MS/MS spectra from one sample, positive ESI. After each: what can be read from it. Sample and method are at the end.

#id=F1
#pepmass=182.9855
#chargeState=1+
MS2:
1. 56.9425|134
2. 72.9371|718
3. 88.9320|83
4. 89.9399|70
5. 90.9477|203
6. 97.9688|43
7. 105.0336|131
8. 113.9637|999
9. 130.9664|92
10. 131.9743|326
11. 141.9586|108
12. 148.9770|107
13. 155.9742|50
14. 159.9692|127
Reads as inorganic or metal-containing ion. (p = 0.80). RT 1267 s.

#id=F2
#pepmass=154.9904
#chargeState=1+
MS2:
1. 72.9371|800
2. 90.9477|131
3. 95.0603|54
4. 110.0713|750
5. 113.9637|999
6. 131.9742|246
Probably not a sample metabolite as such: iron adduct ion, FeC4H7N2O+. (p = 0.95). RT 1268 s.

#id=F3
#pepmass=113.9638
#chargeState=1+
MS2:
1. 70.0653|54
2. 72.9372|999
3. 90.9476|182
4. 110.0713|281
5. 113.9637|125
Reads as inorganic or metal-containing ion. (p = 0.65). RT 1269 s.

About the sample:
Species: Mus musculus
Study design: Study of how hypoxia-inducible factor 1 mediated protection against oxygen-induced retinopathy in newborn mice involves serine and 1-carbon metabolism. Untargeted metabolite profiling compares mice given a hypoxia mimetic with controls, in plasma and retina.
Preparation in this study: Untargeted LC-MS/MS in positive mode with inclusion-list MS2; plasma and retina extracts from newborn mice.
Run details: method: positive mode LC-MS/MS
Dataset: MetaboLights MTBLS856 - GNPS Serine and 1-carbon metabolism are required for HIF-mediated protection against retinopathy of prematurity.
Keywords: GNPS Metabolomics MetaboLights
